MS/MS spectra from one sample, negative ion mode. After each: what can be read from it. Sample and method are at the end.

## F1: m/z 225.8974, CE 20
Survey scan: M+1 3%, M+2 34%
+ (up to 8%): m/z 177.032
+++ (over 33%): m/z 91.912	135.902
Reads as inorganic or metal-containing ion. This scan alone may not settle the call. Confidence 0.78. RT = 7.1 min

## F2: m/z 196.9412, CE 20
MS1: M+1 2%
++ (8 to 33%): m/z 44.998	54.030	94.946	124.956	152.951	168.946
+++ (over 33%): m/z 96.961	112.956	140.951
Reads as inorganic or metal-containing ion. Confidence 0.80. RT = 7.1 min

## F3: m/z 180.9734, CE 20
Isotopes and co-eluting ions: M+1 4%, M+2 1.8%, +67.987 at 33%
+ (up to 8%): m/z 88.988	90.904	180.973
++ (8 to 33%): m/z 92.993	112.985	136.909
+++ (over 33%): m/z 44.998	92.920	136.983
Reads as inorganic or metal-containing ion. Confidence 0.80. RT = 7.1 min

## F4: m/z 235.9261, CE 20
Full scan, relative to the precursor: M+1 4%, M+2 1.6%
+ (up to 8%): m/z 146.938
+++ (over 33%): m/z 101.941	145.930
Reads as inorganic or metal-containing ion. Confidence 0.80. RT = 7.1 min

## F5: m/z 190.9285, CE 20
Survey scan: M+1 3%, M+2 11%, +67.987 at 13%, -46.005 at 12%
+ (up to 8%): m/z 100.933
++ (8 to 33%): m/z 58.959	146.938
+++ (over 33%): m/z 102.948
Reads as inorganic or metal-containing ion. Confidence 0.80. RT = 7.1 min

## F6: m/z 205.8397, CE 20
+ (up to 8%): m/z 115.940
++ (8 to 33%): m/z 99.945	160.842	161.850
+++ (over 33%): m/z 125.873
Reads as inorganic or metal-containing ion. Confidence 0.80. RT = 7.1 min

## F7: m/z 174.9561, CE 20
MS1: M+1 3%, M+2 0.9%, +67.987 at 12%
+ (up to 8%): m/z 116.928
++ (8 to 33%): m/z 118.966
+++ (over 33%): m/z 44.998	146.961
Reads as inorganic or metal-containing ion. Confidence 0.80. RT = 7.1 min

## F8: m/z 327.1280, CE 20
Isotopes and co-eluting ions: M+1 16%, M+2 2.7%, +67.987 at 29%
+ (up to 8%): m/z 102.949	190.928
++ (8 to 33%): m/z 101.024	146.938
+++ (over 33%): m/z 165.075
Precursor loses C6H10O5 to 165.075. RT = 7.1 min

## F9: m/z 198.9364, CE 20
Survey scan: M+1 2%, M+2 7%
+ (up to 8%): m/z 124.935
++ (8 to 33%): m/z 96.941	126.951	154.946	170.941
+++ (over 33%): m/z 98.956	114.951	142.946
Reads as inorganic or metal-containing ion. Confidence 0.80. RT = 7.1 min

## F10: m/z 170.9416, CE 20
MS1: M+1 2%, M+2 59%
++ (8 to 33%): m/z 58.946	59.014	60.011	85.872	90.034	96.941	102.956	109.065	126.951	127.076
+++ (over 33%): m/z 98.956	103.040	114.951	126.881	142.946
Reads as inorganic or metal-containing ion. Confidence 0.80. RT = 7.1 min

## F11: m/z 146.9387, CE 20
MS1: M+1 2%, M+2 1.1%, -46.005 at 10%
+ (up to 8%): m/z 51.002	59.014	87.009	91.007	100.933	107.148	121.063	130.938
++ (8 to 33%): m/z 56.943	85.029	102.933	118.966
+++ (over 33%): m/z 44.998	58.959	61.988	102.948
Precursor loses CO2 to 102.948. RT = 7.1 min

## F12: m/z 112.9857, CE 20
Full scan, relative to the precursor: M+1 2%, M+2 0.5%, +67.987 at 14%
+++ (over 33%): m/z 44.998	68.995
Likely Trifluoroacetic acid, O=C(O)C(F)(F)F (C2HF3O2, [M-H]-). Confidence 0.81. RT = 7.1 min.
Ranked candidates for C2HF3O2 [M-H]-: Trifluoroacetic acid, O=C(O)C(F)(F)F (81%); other (19%)

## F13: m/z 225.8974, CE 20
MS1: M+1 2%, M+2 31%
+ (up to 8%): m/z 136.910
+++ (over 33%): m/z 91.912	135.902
Reads as inorganic or metal-containing ion. Confidence 0.80. RT = 7.1 min

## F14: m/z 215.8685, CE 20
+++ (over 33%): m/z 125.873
Reads as inorganic or metal-containing ion. Confidence 0.80. RT = 7.1 min

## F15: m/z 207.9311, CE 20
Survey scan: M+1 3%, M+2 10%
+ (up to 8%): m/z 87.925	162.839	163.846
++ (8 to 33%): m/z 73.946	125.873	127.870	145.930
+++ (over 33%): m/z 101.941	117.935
Reads as inorganic or metal-containing ion. Confidence 0.80. RT = 7.1 min

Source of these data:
Organism: Homo sapiens
Mass spectrometer: Thermo Orbitrap Fusion Lumos Tribrid
Preparation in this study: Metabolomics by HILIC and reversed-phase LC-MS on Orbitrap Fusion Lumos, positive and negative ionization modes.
Treatment: rapamycin (mTOR inhibitor)
Material: CAR-T cells
Method: reversed-phase negative mode
Health: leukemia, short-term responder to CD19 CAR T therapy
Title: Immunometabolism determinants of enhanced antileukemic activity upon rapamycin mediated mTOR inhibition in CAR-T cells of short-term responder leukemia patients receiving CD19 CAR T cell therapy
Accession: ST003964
